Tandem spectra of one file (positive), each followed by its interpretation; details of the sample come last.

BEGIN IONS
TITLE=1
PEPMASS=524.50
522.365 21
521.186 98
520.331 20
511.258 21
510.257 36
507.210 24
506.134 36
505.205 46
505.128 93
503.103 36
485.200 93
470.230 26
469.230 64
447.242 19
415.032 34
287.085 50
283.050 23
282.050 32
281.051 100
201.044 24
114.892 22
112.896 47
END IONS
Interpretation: Reads as siloxane background ion. A better scan would help confirm this. RT 14.2 min.

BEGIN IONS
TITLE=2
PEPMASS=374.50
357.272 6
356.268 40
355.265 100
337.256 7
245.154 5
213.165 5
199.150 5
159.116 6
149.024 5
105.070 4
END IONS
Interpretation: Reads as siloxane background ion. A better scan would help confirm this. RT 14.2 min.

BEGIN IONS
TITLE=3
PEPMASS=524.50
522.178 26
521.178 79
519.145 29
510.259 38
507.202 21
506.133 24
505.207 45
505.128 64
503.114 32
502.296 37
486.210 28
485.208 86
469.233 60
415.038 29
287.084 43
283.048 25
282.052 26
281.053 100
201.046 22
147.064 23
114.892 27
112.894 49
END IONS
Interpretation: Reads as siloxane background ion. A better scan would help confirm this. RT 14.2 min.

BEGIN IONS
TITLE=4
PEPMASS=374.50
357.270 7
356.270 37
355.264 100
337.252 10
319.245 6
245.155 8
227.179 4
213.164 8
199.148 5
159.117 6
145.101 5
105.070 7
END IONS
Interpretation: Reads as siloxane background ion. A better scan would help confirm this. RT 14.2 min.

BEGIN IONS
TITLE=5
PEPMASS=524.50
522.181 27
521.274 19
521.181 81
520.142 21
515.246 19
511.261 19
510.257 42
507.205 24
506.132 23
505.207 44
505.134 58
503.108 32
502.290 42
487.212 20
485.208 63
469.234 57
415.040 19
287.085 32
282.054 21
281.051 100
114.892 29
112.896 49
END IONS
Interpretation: Reads as siloxane background ion. A better scan would help confirm this. RT 14.2 min.

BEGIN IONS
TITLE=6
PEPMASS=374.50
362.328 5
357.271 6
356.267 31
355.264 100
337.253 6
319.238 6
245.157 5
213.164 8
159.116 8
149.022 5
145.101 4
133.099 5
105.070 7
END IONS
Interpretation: Reads as siloxane background ion. A better scan would help confirm this. RT 14.3 min.

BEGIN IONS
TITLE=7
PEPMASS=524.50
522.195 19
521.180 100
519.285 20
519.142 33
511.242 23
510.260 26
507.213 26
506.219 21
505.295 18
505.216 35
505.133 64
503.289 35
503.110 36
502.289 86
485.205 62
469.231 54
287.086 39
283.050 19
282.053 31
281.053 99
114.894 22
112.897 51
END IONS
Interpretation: Reads as siloxane background ion. A better scan would help confirm this. RT 14.3 min.

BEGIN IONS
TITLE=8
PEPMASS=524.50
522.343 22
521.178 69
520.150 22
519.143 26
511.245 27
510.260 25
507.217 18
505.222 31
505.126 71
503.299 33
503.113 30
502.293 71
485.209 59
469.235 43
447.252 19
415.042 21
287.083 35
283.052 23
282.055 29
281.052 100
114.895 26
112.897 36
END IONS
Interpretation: Reads as siloxane background ion. A better scan would help confirm this. RT 14.3 min.

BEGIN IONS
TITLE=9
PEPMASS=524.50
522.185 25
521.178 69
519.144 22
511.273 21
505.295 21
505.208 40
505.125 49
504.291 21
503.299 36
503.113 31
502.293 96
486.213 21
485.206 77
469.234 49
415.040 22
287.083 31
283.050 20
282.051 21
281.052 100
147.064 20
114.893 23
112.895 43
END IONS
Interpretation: Reads as siloxane background ion. A better scan would help confirm this. RT 14.3 min.

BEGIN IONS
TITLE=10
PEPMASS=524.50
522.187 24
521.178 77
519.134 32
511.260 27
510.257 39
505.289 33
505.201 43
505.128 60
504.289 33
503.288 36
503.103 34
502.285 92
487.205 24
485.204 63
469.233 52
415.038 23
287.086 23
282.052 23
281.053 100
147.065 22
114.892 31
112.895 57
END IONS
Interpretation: Reads as siloxane background ion. A better scan would help confirm this. RT 14.3 min.

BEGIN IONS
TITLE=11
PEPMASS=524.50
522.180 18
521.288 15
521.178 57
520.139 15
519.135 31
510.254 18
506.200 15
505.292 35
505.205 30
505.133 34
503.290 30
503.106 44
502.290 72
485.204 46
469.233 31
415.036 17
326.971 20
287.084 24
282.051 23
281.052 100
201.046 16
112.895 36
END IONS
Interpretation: Reads as siloxane background ion. A better scan would help confirm this. RT 14.3 min.

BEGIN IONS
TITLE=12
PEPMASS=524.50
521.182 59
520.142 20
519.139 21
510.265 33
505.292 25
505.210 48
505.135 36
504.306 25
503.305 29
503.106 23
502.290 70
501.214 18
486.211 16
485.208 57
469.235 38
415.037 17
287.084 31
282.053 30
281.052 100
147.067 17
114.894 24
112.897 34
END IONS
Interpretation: Reads as siloxane background ion. A better scan would help confirm this. RT 14.3 min.

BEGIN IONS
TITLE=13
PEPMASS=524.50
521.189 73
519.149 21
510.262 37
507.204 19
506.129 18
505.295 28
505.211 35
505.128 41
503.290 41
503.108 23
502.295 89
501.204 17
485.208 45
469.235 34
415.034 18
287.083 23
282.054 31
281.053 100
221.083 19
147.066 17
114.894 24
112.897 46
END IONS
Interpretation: Reads as siloxane background ion. A better scan would help confirm this. RT 14.3 min.

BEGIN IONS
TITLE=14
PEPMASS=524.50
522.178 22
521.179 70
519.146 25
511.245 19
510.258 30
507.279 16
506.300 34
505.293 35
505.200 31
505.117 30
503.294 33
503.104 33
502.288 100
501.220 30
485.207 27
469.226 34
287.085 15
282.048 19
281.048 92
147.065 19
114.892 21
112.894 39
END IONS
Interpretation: Reads as siloxane background ion. A better scan would help confirm this. RT 14.3 min.

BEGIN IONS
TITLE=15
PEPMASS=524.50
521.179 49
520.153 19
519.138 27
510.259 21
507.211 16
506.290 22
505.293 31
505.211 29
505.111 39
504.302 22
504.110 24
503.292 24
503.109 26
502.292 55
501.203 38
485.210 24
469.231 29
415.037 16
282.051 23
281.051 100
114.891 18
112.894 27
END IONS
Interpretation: Reads as siloxane background ion. A better scan would help confirm this. RT 14.3 min.

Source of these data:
Organism: Homo sapiens
Instrument: TripleTOF 5600+
Run details: clinical group: NASH without carcinoma; material: serum; method: SWATH positive mode
Data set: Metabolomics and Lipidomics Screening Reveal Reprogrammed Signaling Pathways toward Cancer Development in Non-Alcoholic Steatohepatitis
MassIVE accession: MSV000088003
